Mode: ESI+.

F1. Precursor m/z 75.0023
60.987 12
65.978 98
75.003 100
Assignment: Likely inorganic or metal-containing ion. This scan alone may not settle the call. (p = 0.75). Retention 18.5 min.

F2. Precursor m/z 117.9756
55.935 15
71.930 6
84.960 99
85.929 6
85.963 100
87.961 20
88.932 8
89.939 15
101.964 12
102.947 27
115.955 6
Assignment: Likely inorganic or metal-containing ion. (p = 0.80). Retention 18.5 min.

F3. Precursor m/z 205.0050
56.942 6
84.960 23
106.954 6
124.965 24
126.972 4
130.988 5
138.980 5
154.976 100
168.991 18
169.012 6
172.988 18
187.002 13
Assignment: Likely inorganic or metal-containing ion. (p = 0.65). Retention 18.6 min.

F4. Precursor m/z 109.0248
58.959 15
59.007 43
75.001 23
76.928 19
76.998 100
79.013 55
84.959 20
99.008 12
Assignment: Losses from the precursor: CH2O to 79.013, CH4O to 76.998. Formula: undetermined. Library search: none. Retention 18.7 min.

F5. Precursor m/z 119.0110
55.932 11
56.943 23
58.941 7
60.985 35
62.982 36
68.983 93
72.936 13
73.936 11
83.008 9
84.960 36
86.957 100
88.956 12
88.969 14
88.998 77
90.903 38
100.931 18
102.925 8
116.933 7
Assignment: Likely inorganic or metal-containing ion. (p = 0.80). Retention 18.7 min.

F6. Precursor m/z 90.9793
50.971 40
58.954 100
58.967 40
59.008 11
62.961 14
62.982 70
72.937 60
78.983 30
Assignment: Likely inorganic or metal-containing ion. (p = 0.80). Retention 18.7 min.

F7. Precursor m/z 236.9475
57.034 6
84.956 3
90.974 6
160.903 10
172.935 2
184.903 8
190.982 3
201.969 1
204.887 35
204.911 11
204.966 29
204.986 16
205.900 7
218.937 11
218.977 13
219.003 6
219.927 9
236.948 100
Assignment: Likely inorganic or metal-containing ion. (p = 0.65). Retention 18.8 min.

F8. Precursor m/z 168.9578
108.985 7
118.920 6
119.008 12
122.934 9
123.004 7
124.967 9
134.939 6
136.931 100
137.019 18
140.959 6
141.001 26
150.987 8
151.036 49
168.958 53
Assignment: Likely inorganic or metal-containing ion. This scan alone may not settle the call. (p = 0.78). Retention 19.0 min.

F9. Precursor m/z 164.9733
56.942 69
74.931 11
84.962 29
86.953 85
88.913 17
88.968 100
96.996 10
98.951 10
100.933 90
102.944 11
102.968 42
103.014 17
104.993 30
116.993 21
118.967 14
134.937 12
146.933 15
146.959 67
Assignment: Likely inorganic or metal-containing ion. (p = 0.80). Retention 19.1 min.

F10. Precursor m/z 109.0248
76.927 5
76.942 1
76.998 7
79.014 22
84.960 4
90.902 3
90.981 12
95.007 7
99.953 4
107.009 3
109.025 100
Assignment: Losses from the precursor: CH2O to 79.014, CH4O to 76.998. Formula: undetermined. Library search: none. Retention 19.2 min.

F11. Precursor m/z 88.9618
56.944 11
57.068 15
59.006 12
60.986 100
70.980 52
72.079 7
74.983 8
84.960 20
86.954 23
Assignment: Likely inorganic or metal-containing ion. (p = 0.80). Retention 19.3 min.

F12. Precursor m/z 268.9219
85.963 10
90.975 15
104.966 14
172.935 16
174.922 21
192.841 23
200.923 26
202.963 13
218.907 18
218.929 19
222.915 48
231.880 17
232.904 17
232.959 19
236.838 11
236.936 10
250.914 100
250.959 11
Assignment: Likely inorganic or metal-containing ion. (p = 0.65). Retention 19.5 min.

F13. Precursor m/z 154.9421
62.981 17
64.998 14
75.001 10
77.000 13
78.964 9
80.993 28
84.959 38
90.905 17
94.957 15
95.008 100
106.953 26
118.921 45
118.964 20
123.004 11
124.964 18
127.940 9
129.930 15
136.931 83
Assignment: Likely inorganic or metal-containing ion. (p = 0.80). Retention 20.0 min.

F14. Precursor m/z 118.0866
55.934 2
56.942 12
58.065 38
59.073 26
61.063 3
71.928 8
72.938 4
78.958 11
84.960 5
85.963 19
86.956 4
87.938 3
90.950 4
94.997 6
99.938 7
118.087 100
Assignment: Losses from the precursor: C2H4O2 to 58.065. The ion is C5H12NO2+. Retention 20.3 min.

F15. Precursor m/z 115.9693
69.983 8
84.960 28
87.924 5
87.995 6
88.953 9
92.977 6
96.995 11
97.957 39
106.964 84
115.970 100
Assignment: Likely inorganic or metal-containing ion. (p = 0.80). Retention 20.7 min.

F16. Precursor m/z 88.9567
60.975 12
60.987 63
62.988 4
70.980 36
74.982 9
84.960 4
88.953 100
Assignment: Likely inorganic or metal-containing ion. (p = 0.80). Retention 20.8 min.

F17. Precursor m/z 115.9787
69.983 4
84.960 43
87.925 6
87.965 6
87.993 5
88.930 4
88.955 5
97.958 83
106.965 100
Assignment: Likely inorganic or metal-containing ion. (p = 0.80). Retention 20.9 min.

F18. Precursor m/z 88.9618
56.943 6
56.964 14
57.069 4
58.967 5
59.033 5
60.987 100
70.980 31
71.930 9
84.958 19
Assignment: Likely inorganic or metal-containing ion. (p = 0.80). Retention 21.3 min.

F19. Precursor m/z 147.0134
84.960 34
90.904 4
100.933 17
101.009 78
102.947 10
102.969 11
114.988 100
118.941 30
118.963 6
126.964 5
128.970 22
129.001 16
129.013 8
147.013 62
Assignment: Likely inorganic or metal-containing ion. (p = 0.80). Retention 21.4 min.

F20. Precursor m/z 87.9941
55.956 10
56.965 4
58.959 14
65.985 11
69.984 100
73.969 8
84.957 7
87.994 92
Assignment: Likely inorganic or metal-containing ion. (p = 0.80). Retention 22.0 min.

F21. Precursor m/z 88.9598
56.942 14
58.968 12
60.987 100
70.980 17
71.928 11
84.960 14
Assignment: Likely inorganic or metal-containing ion. (p = 0.80). Retention 22.2 min.

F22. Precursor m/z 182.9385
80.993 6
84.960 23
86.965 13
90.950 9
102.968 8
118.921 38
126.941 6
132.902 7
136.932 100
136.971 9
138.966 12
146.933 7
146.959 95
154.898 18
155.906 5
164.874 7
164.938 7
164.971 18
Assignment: Likely inorganic or metal-containing ion. (p = 0.80). Retention 22.2 min.

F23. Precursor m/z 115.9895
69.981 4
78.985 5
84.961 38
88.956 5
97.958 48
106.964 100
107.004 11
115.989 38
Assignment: Likely inorganic or metal-containing ion. (p = 0.80). Retention 22.6 min.

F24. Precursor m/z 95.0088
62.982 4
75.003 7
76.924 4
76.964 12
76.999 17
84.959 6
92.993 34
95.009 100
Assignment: Losses from the precursor: H2O to 76.999, HF to 75.003, CH4O to 62.982. Formula: undetermined. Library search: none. Retention 22.8 min.

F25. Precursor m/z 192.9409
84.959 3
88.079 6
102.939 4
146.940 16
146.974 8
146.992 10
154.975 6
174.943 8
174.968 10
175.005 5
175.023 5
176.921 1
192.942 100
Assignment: Likely inorganic or metal-containing ion. (p = 0.65). Retention 23.3 min.

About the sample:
Instrument: 6545 Q-TOF LC/MS
This injection: run type: pooled QC
Title: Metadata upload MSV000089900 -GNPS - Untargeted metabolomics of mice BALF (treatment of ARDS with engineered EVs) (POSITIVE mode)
